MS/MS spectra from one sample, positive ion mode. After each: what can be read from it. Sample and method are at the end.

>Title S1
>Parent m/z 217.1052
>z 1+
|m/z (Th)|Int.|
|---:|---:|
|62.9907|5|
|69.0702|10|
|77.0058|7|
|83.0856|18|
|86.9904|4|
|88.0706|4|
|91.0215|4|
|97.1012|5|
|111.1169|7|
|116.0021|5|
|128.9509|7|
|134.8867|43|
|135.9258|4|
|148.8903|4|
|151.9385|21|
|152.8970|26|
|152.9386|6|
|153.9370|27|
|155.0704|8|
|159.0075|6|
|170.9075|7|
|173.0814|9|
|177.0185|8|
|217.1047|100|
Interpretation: Likely inorganic or metal-containing ion. This scan alone may not settle the call. (p = 0.78). Retention time: 3.9 min.

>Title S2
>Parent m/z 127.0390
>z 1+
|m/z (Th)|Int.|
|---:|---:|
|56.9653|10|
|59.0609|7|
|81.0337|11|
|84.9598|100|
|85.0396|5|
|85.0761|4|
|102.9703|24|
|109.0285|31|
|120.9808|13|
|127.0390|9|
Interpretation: Best ion formula, uncertain: C6H7O3+. Some main peaks are unassigned, so the spectrum may be mixed. Retention time: 3.9 min.

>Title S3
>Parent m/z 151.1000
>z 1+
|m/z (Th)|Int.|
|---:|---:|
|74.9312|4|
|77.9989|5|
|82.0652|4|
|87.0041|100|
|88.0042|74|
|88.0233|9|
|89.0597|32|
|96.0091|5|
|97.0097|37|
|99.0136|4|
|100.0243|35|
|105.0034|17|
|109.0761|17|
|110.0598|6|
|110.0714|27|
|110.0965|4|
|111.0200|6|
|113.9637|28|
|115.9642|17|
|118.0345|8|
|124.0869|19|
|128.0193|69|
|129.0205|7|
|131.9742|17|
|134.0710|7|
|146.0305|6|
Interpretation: Unassigned. Retention time: 3.9 min.

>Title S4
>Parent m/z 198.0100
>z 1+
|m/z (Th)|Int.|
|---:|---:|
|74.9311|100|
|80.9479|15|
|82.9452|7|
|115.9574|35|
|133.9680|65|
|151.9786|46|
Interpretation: Likely inorganic or metal-containing ion. (p = 0.80). Retention time: 3.9 min.

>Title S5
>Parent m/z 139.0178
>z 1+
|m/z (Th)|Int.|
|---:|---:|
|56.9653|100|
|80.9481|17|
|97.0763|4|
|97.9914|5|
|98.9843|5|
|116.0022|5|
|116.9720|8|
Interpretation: Likely inorganic or metal-containing ion. (p = 0.80). Retention time: 3.9 min.

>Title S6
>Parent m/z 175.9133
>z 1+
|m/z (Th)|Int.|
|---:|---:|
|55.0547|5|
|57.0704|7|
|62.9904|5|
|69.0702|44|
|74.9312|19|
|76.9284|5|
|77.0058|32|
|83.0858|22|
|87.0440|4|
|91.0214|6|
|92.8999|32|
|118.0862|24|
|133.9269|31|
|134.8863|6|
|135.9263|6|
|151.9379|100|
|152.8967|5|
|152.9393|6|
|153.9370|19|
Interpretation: Likely inorganic or metal-containing ion. (p = 0.80). Retention time: 4.0 min.

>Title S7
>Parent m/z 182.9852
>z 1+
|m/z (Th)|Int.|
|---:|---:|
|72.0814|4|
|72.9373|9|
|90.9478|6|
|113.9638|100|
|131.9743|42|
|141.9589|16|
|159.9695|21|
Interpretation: Likely inorganic or metal-containing ion. (p = 0.80). Retention time: 4.0 min.

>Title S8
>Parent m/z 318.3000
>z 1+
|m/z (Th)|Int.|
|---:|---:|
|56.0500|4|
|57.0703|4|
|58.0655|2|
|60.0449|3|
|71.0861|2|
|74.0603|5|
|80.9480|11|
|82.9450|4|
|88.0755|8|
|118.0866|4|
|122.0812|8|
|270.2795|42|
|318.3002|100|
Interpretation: [M+H]+ of C18H39NO3; a weak lead is N,N-bis(2-hydroxyethyl)tetradecan-1-amine oxide, CCCCCCCCCCCCCC[N+]([O-])(CCO)CCO or something close to it. Likely class: Organonitrogen compounds. (p = 0.68). Retention time: 4.0 min.
Peak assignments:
318.3002 = C18H40NO3+ (precursor)
270.2795 = C17H36NO+ loss of CH4O2
122.0812 = C4H12NO3+
118.0866 = C5H12NO2+
88.0755 = C4H10NO+
74.0603 = C3H8NO+
71.0861 = C5H11+
60.0449 = C2H6NO+
58.0655 = C3H8N+
57.0703 = C4H9+
56.0500 = C3H6N+
Structure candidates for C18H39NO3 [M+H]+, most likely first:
N,N-bis(2-hydroxyethyl)tetradecan-1-amine oxide, CCCCCCCCCCCCCC[N+]([O-])(CCO)CCO (68%)
other (32%)

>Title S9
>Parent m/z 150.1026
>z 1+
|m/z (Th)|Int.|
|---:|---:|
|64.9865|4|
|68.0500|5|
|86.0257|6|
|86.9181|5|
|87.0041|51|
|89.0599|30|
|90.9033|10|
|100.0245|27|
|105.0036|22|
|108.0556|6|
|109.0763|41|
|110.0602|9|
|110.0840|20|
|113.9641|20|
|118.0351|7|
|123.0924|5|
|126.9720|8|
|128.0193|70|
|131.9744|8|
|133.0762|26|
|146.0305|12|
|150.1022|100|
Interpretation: Best ion formula, uncertain: C8H12N3+. The call may need more than this one scan. Retention time: 4.0 min.

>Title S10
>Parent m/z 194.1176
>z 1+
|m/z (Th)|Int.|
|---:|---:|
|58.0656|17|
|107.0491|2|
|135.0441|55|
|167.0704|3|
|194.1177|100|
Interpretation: Likely formula C11H16NO2 ([M]+, ion C11H16NO2+). (p = 0.88). Retention time: 4.0 min.
Peak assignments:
194.1177 = C11H16NO2+ (precursor)
135.0441 = C8H7O2+ loss of C3H9N
107.0491 = C7H7O+ loss of C4H9NO
58.0656 = C3H8N+
Structure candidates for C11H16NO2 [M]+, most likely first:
(4-carboxyphenyl)methyl-trimethylazanium, C[N+](C)(C)Cc1ccc(C(=O)O)cc1 (57%)
(3-carboxyphenyl)methyl-trimethylazanium, C[N+](C)(C)Cc1cccc(C(=O)O)c1 (6%)
other (37%)

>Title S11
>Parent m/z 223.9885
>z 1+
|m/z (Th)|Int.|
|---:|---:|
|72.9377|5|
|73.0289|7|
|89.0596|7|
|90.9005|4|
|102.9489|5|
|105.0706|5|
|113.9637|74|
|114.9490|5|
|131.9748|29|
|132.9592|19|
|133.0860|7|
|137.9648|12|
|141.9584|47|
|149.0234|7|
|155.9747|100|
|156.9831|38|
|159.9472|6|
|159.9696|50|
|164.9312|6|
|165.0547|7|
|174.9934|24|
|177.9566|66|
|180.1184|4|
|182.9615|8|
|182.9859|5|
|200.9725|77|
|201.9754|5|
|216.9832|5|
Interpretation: Likely inorganic or metal-containing ion. (p = 0.80). Retention time: 4.0 min.

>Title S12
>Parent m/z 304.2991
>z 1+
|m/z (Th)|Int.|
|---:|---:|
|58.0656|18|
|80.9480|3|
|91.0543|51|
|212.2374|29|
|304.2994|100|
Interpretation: Likely Benzododecinium, CCCCCCCCCCCC[N+](C)(C)Cc1ccccc1 or a close isomer (C21H38N, [M]+). Likely class: Benzene and substituted derivatives. (p = 0.70). Retention time: 4.0 min.
Peak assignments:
304.2994 = C21H38N+ (precursor)
212.2374 = C14H30N+ loss of C7H8
91.0543 = C7H7+
58.0656 = C3H8N+
Structure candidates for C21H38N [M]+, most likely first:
Benzododecinium, CCCCCCCCCCCC[N+](C)(C)Cc1ccccc1 (70%)
other (30%)

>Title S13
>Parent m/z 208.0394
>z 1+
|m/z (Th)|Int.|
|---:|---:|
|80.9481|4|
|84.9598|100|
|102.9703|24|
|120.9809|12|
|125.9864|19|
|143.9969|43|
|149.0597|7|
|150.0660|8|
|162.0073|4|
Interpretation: Reads as calcium adduct ion (CaC7H10N3O2+). (p = 0.80). Retention time: 4.0 min.

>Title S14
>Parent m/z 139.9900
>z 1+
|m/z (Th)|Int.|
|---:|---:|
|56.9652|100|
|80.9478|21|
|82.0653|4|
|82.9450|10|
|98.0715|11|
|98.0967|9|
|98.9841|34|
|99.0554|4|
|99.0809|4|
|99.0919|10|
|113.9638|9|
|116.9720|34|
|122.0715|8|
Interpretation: Likely inorganic or metal-containing ion. This scan alone may not settle the call. (p = 0.78). Retention time: 4.0 min.

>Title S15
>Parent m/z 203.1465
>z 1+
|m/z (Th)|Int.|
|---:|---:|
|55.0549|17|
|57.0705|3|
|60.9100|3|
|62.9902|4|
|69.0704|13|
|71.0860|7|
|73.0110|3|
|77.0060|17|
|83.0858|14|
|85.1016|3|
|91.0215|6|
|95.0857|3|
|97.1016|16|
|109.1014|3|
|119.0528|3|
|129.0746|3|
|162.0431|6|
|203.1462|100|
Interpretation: Likely formula C11H22OS ([M+H]+, ion C11H23OS+). (p = 0.74). Retention time: 4.0 min.
Peak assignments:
203.1462 = C11H23OS+ (precursor)
119.0528 = C5H11OS+ loss of C6H12
109.1014 = C8H13+ loss of C3H10OS
97.1016 = C7H13+
95.0857 = C7H11+
91.0215 = C3H7OS+
85.1016 = C6H13+
83.0858 = C6H11+
77.0060 = C2H5OS+
73.0110 = C3H5S+
71.0860 = C5H11+
69.0704 = C5H9+
62.9902 = CH3OS+
57.0705 = C4H9+
55.0549 = C4H7+

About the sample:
Acquired on: Q Exactive
Run type: blank
Method: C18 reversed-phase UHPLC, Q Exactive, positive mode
Project: EMP 500 Metabolomics
Keywords: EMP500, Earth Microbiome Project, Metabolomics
